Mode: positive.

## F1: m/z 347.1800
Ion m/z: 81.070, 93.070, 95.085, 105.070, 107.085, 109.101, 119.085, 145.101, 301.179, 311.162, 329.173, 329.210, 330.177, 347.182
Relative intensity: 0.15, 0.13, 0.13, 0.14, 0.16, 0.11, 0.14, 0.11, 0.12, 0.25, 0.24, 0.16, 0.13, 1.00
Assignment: Fragments with one fitting formula: 119.085 C9H11+, 109.101 C8H13+, 107.085 C8H11+, 105.070 C8H9+, 95.085 C7H11+, 93.070 C7H9+, 81.070 C6H9+. It comes off at 9.0 min.

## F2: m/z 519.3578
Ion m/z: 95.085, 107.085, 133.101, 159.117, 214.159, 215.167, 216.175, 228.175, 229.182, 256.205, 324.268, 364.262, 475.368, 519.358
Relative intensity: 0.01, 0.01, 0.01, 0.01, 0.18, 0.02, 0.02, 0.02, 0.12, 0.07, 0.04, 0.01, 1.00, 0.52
ion: -, -, -, -, C15H20N+, -, -, -, C16H23N+•, C18H26N+, C23H34N+, -, C32H47N2O+, precursor
Assignment: C33H47N2O3+; most likely C33H46N2O3 as [M+H]+. No structure assigned. It comes off at 8.8 min.

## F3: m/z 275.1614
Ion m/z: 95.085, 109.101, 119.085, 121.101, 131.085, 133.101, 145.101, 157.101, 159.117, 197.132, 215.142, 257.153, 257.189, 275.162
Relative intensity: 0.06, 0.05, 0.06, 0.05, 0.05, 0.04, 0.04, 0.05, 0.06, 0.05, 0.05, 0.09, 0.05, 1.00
ion: C7H11+, C8H13+, C9H11+, -, C10H11+, -, -, C12H13+, C12H15+, C15H17+, C15H19O+, -, -, precursor
Assignment: C15H24NaO3+; most likely C15H24O3 as [M+Na]+. No structure assigned. Another ion of the same compound would help confirm this. It comes off at 9.1 min.

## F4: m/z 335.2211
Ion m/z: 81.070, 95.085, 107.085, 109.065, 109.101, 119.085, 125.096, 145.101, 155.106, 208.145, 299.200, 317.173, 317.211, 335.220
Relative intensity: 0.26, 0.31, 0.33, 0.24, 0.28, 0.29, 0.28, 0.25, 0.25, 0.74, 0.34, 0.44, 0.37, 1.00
ion: C6H9+, C7H11+, C8H11+, C7H9O+, C8H13+, C9H11+, C8H13O+, -, C9H15O2+, C13H20O2+•, C20H27O2+, -, C20H29O3+, precursor
Assignment: C20H31O4+; most likely C20H30O4 as [M+H]+. No structure assigned. It comes off at 9.0 min.

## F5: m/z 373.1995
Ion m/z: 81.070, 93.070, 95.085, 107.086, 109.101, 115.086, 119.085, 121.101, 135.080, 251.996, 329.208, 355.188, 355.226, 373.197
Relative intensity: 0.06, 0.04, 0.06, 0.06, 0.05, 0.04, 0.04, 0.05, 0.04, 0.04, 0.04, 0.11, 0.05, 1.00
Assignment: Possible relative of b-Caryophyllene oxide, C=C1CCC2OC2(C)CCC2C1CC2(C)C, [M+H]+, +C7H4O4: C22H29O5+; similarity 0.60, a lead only. Ranked ion formulas (unconfirmed): C22H29O5+ (score 0.76, explains 80%); C15H34O8P+ (score 0.17, explains 85%). Assuming C22H29O5+: fragment formulas: 355.188 C22H27O4+, 135.080 C9H11O+, 119.085 C9H11+, 109.101 C8H13+, 107.086 C8H11+, 95.085 C7H11+, 93.070 C7H9+, 81.070 C6H9+. Losses from the precursor: H2O to 355.188. It comes off at 8.9 min.

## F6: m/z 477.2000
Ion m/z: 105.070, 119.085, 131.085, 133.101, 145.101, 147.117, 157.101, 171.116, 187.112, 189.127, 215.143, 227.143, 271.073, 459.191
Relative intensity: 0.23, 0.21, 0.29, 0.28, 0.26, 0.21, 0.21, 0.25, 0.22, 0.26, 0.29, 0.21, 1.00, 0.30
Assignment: Ranked ion formulas (unconfirmed): C19H33N4O8S+ (score 0.13, explains 100%). Fragments with one fitting formula: 171.116 C13H15+, 157.101 C12H13+, 147.117 C11H15+, 131.085 C10H11+, 119.085 C9H11+, 105.070 C8H9+. It comes off at 8.9 min.

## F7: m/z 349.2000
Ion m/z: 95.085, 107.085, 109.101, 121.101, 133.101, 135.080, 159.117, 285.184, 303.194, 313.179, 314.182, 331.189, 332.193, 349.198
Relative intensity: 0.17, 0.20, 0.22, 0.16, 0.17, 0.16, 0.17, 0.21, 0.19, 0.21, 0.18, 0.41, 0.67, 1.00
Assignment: Losses from the precursor: H2O to 331.189, 2 H2O to 313.179, CH2O2 to 303.194, CH2O2 + H2O to 285.184. Fragments with one fitting formula: 159.117 C12H15+, 135.080 C9H11O+, 109.101 C8H13+, 107.085 C8H11+, 95.085 C7H11+. It comes off at 8.9 min.

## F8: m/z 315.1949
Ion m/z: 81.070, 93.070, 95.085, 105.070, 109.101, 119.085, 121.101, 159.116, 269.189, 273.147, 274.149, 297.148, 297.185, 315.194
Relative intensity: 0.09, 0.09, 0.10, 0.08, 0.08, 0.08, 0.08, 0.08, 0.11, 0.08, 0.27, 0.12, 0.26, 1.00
ion: C6H9+, C7H9+, C7H11+, C8H9+, C8H13+, C9H11+, -, C12H15+, C19H25O+, -, -, -, C20H25O2+, precursor
Assignment: Ion formula C20H27O3+; adduct and structure open. It comes off at 9.0 min.
